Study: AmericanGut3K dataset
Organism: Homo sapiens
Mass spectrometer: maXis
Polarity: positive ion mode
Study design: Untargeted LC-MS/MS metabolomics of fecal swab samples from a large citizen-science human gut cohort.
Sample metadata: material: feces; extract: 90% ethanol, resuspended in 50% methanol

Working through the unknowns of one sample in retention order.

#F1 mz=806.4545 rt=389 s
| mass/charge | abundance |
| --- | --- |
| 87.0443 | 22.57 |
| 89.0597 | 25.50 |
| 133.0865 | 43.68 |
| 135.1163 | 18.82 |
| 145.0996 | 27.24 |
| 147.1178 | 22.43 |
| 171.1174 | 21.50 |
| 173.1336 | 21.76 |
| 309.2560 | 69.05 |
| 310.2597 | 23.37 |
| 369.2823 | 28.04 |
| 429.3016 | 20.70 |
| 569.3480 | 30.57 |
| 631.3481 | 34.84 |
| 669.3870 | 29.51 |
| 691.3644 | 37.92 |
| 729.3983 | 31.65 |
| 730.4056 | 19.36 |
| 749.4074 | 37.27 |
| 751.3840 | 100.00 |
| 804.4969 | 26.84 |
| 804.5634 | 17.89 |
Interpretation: Ion formula probably C39H68NO16+. A better scan would help confirm this.

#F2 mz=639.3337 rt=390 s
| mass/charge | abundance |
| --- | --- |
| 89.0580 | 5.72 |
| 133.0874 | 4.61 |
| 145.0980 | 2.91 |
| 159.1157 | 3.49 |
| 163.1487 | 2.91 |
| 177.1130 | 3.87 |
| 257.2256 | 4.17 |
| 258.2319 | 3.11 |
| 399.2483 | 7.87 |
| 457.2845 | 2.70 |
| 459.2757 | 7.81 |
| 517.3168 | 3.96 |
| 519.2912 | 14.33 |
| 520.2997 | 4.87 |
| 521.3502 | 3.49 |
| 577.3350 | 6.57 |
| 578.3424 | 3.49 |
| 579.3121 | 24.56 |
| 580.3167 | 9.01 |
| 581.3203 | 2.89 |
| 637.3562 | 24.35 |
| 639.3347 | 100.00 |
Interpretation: Ion formula probably C31H52NaO12+. A better scan would help confirm this. Confidence 0.79.
Peak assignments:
- 159.1157 C12H15+
- 163.1487 C12H19+
- 257.2256 C19H29+
- 399.2483 C23H36NaO4+
- 517.3168 C30H45O7+ (loss of CH7NaO5)
- 577.3350 C30H50NaO9+ (loss of CH2O3)
- 578.3424 C30H51NaO9+•
- 579.3121 C29H48NaO10+ (loss of C2H4O2)
- 639.3347 C31H52NaO12+ (precursor)

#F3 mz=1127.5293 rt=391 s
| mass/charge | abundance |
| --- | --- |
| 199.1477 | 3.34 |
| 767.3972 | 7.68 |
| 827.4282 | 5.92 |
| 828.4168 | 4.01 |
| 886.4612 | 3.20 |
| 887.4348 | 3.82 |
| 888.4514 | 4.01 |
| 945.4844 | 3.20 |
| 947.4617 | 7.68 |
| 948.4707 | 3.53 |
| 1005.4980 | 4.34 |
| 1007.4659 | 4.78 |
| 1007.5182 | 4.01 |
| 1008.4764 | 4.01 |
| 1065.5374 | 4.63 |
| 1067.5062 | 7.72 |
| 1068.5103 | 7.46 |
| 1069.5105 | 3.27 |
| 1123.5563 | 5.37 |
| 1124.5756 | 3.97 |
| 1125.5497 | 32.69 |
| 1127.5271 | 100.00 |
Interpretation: Mass differences fit C2H4O2 to 1067.5062, C6H12O6 to 947.4617.

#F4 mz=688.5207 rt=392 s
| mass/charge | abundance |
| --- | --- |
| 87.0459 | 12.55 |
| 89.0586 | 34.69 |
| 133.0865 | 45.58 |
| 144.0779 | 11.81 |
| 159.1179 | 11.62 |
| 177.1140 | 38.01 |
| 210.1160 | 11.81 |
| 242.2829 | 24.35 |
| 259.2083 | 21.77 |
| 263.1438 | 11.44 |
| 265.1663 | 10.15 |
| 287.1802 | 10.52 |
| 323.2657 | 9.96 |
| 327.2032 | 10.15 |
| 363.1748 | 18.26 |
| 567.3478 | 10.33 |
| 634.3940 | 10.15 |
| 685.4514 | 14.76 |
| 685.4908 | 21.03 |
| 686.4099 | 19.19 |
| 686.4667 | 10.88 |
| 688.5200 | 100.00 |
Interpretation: Ion formula probably C34H74NO12+.

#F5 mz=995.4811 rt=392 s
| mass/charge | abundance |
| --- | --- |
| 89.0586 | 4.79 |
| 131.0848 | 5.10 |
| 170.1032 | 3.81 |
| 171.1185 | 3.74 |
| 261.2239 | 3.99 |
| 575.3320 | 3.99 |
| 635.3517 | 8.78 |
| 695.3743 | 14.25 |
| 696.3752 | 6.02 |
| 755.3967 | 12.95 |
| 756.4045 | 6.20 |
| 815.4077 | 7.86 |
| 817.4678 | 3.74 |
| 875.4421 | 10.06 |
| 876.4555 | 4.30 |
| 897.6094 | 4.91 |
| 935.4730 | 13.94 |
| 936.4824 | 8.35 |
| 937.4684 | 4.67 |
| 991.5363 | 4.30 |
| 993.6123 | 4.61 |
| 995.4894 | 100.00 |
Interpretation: By mass alone: 131.0848 C10H11+, 89.0586 C4H9O2+.

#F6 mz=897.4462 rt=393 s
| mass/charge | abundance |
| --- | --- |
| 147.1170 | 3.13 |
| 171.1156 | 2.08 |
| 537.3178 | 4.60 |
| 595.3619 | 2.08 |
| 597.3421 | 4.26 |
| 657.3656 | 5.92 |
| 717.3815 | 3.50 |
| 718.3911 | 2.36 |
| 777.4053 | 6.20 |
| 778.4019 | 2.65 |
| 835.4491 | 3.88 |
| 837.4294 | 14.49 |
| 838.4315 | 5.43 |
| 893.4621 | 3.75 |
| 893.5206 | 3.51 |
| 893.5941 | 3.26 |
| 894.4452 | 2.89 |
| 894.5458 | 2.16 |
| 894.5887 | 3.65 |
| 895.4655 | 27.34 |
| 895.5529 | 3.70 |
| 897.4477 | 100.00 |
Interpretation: Ion formula probably C43H70NaO18+. Another ion of the same compound would help confirm this.

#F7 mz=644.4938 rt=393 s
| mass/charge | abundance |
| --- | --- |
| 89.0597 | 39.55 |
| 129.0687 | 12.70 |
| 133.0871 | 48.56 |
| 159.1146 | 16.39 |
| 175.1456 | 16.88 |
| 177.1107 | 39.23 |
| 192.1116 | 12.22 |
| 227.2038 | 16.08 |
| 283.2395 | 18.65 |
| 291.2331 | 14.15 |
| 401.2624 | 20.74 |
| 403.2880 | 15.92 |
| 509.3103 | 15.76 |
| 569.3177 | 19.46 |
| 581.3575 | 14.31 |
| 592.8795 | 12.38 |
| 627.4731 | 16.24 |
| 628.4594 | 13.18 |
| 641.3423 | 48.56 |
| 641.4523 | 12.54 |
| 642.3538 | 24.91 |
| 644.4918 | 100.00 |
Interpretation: Ion formula probably C32H70NO11+.

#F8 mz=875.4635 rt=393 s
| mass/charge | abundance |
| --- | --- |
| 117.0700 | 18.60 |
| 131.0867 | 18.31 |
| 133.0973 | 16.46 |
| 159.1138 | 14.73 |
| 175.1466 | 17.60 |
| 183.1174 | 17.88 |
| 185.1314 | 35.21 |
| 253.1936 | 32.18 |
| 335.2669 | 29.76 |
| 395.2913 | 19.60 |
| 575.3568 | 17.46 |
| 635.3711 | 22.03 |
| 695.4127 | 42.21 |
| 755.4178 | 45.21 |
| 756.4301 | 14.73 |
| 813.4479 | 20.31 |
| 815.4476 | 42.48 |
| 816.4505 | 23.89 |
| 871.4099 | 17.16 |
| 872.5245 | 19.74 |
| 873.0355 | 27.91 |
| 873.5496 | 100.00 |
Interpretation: Ion formula probably C43H71O18+.

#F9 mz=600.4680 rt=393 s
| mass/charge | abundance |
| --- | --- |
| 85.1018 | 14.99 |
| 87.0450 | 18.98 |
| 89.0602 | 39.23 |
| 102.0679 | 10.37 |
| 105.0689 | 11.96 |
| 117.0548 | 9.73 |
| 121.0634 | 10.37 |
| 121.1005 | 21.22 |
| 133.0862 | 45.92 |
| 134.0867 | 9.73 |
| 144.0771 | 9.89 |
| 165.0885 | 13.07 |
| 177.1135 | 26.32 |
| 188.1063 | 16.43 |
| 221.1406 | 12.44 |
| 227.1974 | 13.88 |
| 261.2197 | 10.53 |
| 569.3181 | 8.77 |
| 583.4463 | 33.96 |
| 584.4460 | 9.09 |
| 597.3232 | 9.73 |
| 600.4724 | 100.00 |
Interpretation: By mass alone: 121.1005 C9H13+, 117.0548 C5H9O3+, 105.0689 C8H9+, 89.0602 C4H9O2+, 85.1018 C6H13+.

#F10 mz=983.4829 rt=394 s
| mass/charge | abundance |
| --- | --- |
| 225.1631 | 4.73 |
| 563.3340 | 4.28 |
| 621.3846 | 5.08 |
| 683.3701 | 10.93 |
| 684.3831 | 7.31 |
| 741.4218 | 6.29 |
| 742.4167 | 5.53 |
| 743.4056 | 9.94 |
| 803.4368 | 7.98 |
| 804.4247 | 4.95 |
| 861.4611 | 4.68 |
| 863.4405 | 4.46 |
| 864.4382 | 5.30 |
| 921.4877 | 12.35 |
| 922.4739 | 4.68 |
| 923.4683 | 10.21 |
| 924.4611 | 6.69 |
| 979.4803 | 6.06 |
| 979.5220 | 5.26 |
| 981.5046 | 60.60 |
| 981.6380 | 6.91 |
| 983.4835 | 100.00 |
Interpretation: Ion formula probably C47H76NaO20+.

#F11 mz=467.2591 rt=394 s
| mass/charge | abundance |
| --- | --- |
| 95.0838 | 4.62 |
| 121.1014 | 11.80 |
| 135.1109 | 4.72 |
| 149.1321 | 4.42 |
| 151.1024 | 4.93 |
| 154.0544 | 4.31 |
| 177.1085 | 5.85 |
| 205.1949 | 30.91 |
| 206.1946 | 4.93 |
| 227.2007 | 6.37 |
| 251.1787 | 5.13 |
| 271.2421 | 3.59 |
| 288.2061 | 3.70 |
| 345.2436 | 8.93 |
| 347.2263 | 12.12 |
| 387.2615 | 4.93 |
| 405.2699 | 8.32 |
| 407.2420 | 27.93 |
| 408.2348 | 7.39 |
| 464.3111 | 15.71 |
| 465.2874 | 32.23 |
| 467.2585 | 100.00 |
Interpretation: Ion formula probably C23H40NaO8+. A better scan would help confirm this.

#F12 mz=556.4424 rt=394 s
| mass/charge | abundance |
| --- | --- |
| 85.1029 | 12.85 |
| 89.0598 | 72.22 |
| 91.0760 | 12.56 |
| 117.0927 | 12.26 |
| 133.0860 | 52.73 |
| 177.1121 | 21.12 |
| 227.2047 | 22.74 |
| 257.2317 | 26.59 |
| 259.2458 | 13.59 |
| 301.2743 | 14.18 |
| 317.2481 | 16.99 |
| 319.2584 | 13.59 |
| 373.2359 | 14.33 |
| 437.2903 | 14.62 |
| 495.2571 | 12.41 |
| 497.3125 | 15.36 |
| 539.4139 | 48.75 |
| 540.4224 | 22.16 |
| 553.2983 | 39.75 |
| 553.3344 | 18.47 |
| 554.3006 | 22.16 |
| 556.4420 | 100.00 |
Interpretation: Ion C28H62NO9+, likely [M+NH4]+ of C28H58O9; structure open.

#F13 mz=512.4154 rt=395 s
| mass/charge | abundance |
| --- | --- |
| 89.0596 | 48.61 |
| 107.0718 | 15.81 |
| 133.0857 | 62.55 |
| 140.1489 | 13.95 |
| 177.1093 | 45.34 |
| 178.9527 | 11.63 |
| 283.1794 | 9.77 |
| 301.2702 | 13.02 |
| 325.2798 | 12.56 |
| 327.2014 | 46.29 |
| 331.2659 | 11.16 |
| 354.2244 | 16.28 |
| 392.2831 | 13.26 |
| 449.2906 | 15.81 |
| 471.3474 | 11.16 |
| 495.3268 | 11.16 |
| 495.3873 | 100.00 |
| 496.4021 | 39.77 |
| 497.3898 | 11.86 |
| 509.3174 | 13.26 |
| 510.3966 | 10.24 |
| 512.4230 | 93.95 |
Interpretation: Mass differences fit NH3 to 495.3873. By mass alone: 89.0596 C4H9O2+.

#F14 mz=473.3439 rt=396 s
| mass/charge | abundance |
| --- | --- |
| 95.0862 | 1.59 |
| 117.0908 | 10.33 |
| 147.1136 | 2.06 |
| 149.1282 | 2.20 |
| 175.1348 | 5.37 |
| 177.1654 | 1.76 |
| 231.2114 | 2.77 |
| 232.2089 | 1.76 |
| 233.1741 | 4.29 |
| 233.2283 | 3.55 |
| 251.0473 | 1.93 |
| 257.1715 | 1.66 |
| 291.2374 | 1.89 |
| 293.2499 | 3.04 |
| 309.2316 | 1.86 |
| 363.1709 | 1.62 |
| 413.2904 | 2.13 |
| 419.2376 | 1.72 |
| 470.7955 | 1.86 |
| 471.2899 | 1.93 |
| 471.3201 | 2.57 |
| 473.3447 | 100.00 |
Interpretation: By mass alone: 95.0862 C7H11+.

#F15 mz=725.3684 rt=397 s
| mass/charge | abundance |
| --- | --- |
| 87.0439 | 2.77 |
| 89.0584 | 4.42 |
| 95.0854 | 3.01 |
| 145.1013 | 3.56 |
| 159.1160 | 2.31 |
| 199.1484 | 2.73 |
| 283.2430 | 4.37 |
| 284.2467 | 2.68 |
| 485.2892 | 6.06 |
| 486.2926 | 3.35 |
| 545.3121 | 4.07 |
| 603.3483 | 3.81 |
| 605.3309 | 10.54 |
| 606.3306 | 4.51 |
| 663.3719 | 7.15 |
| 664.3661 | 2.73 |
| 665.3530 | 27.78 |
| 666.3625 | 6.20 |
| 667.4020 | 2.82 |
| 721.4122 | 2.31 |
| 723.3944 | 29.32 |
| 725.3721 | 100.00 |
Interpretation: Ion formula probably C35H58NaO14+. A better scan would help confirm this. Confidence 0.81.
Peak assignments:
- 87.0439 C4H7O2+
- 95.0854 C7H11+
- 145.1013 C11H13+
- 159.1160 C12H15+
- 199.1484 C15H19+
- 283.2430 C21H31+
- 486.2926 C27H43NaO6+•
- 545.3121 C24H49O13+ (loss of C11H9NaO)
- 663.3719 C34H56NaO11+ (loss of CH2O3)
- 666.3625 C35H54O12+•
- 725.3721 C35H58NaO14+ (precursor)

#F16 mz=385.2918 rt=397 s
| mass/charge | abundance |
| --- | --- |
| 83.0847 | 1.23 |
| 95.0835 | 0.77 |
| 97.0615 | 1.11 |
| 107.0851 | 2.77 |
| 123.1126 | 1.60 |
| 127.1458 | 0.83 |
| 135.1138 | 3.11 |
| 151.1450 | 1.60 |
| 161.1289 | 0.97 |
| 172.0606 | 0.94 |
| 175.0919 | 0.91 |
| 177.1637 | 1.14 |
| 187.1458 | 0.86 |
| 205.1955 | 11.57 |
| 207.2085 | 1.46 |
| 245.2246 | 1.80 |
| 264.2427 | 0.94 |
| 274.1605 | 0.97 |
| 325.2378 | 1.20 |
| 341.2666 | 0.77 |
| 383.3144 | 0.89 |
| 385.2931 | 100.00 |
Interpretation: Ion formula probably C22H41O5+. A better scan would help confirm this. Confidence 0.61.
Peak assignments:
- 83.0847 C6H11+
- 107.0851 C8H11+
- 177.1637 C13H21+
- 205.1955 C15H25+ (loss of C7H16O5)
- 325.2378 C19H33O4+ (loss of C3H8O)
- 341.2666 C20H37O4+ (loss of C2H4O)
- 385.2931 C22H41O5+ (precursor)

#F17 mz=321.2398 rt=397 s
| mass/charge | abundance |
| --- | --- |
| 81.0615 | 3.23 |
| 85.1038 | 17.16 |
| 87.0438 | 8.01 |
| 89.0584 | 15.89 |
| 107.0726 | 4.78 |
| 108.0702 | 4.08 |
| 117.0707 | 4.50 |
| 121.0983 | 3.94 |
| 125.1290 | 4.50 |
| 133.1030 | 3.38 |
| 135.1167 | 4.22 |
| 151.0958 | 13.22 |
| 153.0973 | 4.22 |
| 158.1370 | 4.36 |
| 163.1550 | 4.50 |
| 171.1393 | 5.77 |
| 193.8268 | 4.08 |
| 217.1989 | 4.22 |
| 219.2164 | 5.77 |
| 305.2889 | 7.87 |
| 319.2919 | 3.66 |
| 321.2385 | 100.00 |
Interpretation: Ion formula probably C18H34NaO3+. A better scan would help confirm this.

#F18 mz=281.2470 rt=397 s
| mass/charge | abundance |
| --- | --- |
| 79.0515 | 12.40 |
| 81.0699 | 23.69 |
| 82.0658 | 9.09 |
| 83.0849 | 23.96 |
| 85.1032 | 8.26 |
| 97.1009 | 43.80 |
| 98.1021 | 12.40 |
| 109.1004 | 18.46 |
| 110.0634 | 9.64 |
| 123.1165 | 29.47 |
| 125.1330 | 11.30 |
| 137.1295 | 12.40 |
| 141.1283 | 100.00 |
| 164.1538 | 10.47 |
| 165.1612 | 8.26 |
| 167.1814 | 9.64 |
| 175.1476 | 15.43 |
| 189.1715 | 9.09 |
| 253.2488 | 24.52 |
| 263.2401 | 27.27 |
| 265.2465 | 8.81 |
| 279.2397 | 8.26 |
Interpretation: Composition C18H33O2+; not identified further.

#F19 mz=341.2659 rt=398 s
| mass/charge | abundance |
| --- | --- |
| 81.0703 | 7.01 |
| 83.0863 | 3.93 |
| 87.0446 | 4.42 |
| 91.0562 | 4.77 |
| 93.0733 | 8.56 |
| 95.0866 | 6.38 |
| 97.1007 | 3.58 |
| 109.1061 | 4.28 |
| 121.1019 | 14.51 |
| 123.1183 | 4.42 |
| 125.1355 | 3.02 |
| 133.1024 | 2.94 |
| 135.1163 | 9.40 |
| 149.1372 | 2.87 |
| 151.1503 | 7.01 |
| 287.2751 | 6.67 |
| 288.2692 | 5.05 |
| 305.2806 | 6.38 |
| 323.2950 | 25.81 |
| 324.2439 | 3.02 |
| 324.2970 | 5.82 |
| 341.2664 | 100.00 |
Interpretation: Ion formula probably C20H37O4+. A better scan would help confirm this.

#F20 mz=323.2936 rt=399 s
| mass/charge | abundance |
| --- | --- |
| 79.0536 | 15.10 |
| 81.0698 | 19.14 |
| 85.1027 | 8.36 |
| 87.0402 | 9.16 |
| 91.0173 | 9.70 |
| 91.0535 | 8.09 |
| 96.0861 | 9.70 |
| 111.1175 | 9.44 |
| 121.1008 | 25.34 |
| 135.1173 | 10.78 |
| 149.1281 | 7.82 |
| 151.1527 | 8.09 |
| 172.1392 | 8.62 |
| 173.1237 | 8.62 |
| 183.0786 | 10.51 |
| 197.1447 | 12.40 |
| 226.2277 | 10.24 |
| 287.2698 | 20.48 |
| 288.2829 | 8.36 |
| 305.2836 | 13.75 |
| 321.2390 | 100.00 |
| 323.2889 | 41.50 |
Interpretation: Ion formula probably C21H39O2+.

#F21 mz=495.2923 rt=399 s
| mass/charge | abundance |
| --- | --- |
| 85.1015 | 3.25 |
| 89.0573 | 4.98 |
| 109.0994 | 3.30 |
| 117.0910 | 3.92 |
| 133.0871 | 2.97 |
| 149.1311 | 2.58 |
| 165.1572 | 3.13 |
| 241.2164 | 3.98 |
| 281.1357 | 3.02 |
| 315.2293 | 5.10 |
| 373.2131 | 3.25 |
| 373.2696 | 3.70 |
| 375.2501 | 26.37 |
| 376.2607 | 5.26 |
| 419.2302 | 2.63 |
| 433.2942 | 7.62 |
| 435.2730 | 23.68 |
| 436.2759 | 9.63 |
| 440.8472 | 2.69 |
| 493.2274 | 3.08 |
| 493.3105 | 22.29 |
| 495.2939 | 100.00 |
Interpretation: Ion formula probably C25H44NaO8+. Confidence 0.60.
Peak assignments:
- 85.1015 C6H13+
- 117.0910 C6H13O2+
- 149.1311 C11H17+
- 241.2164 C15H29O2+
- 281.1357 C13H22NaO5+
- 315.2293 C19H32NaO2+ (loss of C6H12O6)
- 373.2696 C22H38NaO3+ (loss of C3H6O5)
- 376.2607 C23H36O4+•
- 495.2939 C25H44NaO8+ (precursor)

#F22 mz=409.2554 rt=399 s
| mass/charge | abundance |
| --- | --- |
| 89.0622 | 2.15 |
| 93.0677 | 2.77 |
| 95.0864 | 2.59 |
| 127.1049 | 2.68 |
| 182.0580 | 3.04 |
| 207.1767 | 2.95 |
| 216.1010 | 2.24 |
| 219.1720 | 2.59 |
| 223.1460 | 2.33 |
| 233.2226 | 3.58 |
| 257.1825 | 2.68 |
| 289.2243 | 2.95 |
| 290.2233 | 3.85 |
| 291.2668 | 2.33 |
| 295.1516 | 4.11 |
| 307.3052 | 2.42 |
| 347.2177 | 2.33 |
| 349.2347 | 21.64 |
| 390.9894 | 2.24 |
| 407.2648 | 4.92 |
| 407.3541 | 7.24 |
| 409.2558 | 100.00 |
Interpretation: Ion formula probably C21H38NaO6+. Confidence 0.60.
Peak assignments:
- 182.0580 C9H10O4+•
- 219.1720 C13H24NaO+ (loss of C8H14O5)
- 290.2233 C19H30O2+•
- 295.1516 C14H24NaO5+ (loss of C7H14O)
- 347.2177 C19H32NaO4+ (loss of C2H6O2)
- 349.2347 C19H34NaO4+ (loss of C2H4O2)
- 409.2558 C21H38NaO6+ (precursor)
